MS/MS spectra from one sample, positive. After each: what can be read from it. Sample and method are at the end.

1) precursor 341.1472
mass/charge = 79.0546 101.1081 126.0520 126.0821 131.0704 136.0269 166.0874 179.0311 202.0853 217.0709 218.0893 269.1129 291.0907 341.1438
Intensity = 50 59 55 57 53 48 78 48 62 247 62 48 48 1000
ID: C17H22N2NaO4+; most likely C17H22N2O4 as [M+Na]+. No structure assigned. Another ion of the same compound would help confirm this. Estimated probability 0.71. Elutes at 168 s.
Peak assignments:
  79.0546 C6H7+
  126.0520 C4H9NNaO2+
  131.0704 C6H11O3+
  179.0311 C7H8NaO4+
  202.0853 C12H12NO2+
  218.0893 C11H15NaO3+•
  269.1129 C15H18NaO3+ (loss of C2H4N2O)
  341.1438 C17H22N2NaO4+ (precursor)

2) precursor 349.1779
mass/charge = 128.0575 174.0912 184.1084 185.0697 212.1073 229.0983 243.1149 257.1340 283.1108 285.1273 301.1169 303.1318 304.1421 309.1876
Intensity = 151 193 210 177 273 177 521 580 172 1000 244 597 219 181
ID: Best ion formula, uncertain: C18H25N2O5+. This scan alone may not settle the call. Elutes at 176 s.

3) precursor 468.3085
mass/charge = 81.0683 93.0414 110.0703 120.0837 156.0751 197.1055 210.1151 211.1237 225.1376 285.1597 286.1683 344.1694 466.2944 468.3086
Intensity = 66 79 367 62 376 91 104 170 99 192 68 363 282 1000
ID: Fragments with one fitting formula: 156.0751 C6H10N3O2+. Elutes at 166 s.

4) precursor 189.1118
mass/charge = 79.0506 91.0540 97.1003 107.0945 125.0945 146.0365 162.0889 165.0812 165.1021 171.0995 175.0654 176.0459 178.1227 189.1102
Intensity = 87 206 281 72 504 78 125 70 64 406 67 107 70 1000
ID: C9H17O4+; most likely C9H16O4 as [M+H]+. No structure assigned. Estimated probability 0.82. Elutes at 162 s.
Peak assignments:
  91.0540 C7H7+ (loss of C2H10O4)
  97.1003 C7H13+ (loss of C2H4O4)
  125.0945 C8H13O+ (loss of CH2O2 + H2O)
  171.0995 C9H15O3+ (loss of H2O)
  189.1102 C9H17O4+ (precursor)

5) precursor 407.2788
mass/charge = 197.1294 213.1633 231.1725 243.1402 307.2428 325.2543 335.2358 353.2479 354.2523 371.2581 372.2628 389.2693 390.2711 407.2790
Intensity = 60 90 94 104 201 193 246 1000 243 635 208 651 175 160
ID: Composition C24H39O5+; not identified further. This scan alone may not settle the call. Elutes at 181 s.

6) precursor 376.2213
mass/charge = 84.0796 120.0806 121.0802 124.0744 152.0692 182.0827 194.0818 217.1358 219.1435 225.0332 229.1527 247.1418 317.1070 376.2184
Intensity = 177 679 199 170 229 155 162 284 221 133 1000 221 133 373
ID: C20H30N3O4+; most likely C20H29N3O4 as [M+H]+. No structure assigned. This scan alone may not settle the call. Estimated probability 0.70. Elutes at 161 s.
Peak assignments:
  84.0796 C5H10N+
  120.0806 C8H10N+
  124.0744 C7H10NO+
  152.0692 C8H10NO2+
  182.0827 C12H10N2+•
  194.0818 C13H10N2+•
  229.1527 C11H21N2O3+
  247.1418 C14H19N2O2+
  376.2184 C20H30N3O4+ (precursor)
Structure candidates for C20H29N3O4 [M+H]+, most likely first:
  Phe-Pro-Ile, CCC(C)C(NC(=O)C1CCCN1C(=O)C(N)Cc1ccccc1)C(=O)O: 0.14
  CC(C)C(NC(=O)C1CCN(C(=O)C(N)Cc2ccccc2)CC1)C(=O)O: 0.09
  not listed: 0.77

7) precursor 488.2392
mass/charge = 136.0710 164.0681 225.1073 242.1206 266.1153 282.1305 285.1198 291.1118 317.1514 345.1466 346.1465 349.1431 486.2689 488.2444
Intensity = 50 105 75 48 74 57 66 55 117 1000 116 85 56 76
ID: Best ion formula, uncertain: C25H34N3O7+. This scan alone may not settle the call. Estimated probability 0.86. Elutes at 171 s.
Peak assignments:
  136.0710 C3H10N3O3+
  225.1073 C7H17N2O6+
  242.1206 C8H20NO7+
  266.1153 C17H16NO2+
  282.1305 C14H20NO5+
  285.1198 C16H17N2O3+
  317.1514 C22H21O2+
  345.1466 C23H21O3+
  349.1431 C22H21O4+

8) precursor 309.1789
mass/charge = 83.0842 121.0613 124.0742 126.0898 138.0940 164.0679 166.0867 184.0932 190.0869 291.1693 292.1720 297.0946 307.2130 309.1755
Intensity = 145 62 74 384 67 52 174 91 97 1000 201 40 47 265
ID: Best ion formula, uncertain: C16H25N2O4+. This scan alone may not settle the call. Estimated probability 0.90. Elutes at 161 s.
Peak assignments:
  83.0842 C6H11+
  124.0742 C7H10NO+
  126.0898 C7H12NO+
  291.1693 C16H23N2O3+ (loss of H2O)
  309.1755 C16H25N2O4+ (precursor)
Structure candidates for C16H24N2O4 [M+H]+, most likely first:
  C=CCC(CC=C)(C(=O)O)C(=O)NC(=O)NC1CCCCC1: 0.12
  not listed: 0.88

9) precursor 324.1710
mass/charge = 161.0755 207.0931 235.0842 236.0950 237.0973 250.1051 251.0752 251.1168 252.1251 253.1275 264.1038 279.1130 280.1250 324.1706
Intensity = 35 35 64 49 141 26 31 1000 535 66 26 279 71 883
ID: C19H22N3O2+; most likely C19H21N3O2 as [M+H]+. No structure assigned. This scan alone may not settle the call. Estimated probability 0.80. Elutes at 166 s.
Peak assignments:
  235.0842 C15H11N2O+ (loss of C4H11NO)
  251.1168 C16H15N2O+ (loss of C3H7NO)
  252.1251 C16H16N2O+•
  324.1706 C19H22N3O2+ (precursor)

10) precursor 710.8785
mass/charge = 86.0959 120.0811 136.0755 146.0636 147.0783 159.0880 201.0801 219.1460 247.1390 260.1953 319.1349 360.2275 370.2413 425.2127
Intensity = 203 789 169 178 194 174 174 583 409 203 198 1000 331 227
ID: Fragments with one fitting formula: 136.0755 C8H10NO+, 86.0959 C5H12N+. Possible markers: 136.0755 (tyrosine immonium), 86.0959 (leucine or isoleucine immonium). Elutes at 161 s.

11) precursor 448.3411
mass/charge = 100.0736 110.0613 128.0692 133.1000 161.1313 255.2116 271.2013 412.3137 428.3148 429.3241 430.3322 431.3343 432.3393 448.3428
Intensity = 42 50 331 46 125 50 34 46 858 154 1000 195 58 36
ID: Composition C27H46NO4+; not identified further. This scan alone may not settle the call. Elutes at 178 s.

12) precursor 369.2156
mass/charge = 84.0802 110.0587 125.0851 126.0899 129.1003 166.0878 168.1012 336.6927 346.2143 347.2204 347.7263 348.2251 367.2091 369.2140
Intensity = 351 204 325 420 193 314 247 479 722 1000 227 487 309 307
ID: Fragments with one fitting formula: 84.0802 C5H10N+. Possible markers: 84.0802 (lysine or pipecolate immonium). Elutes at 166 s.

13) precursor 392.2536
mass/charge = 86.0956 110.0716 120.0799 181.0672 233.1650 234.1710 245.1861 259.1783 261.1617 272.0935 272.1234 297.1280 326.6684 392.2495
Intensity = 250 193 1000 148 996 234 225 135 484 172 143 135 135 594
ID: C21H34N3O4+; most likely C21H33N3O4 as [M+H]+. No structure assigned. Elutes at 165 s.

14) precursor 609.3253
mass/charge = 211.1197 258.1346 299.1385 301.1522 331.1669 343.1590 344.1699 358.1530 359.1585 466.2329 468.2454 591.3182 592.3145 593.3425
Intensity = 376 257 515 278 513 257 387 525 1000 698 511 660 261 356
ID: C33H45N4O7+; most likely C33H44N4O7 as [M+H]+. No structure assigned. This scan alone may not settle the call. Estimated probability 0.83. Elutes at 167 s.
Peak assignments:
  211.1197 C11H17NO3+•
  258.1346 C15H18N2O2+•
  299.1385 C17H19N2O3+
  301.1522 C17H21N2O3+
  331.1669 C23H23O2+
  343.1590 C14H23N4O6+
  344.1699 C16H26NO7+
  358.1530 C22H20N3O2+
  359.1585 C19H23N2O5+
  468.2454 C26H34N3O5+

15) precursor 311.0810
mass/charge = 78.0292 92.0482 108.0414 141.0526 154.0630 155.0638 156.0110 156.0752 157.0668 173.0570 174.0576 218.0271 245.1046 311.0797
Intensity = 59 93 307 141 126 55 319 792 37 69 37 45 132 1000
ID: Likely Sulfadimethoxine, COc1cc(NS(=O)(=O)c2ccc(N)cc2)nc(OC)n1 (C12H14N4O4S, [M+H]+). This scan alone may not settle the call. Estimated probability 0.73. Elutes at 172 s.
Peak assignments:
  92.0482 C6H6N+
  141.0526 C5H7N3O2+•
  156.0110 C6H6NO2S+
  156.0752 C6H10N3O2+
  157.0668 C8H13OS+
  174.0576 C7H12NO2S+
  311.0797 C12H15N4O4S+ (precursor)
Structure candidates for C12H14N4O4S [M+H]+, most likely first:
  Sulfadimethoxine, COc1cc(NS(=O)(=O)c2ccc(N)cc2)nc(OC)n1: 0.73
  Sulfadoxine, COc1ncnc(NS(=O)(=O)c2ccc(N)cc2)c1OC: 0.07
  sulphamoprine, COc1cc(OC)nc(NS(=O)(=O)c2ccc(N)cc2)n1: 0.07
  not listed: 0.13

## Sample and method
Organism or sample type: Homo sapiens
Mass spectrometer: maXis
Clinical group: liver cirrhosis
Material: feces
Extract: methanol-water (1:1)
Method: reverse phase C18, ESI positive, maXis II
Dataset: twin study
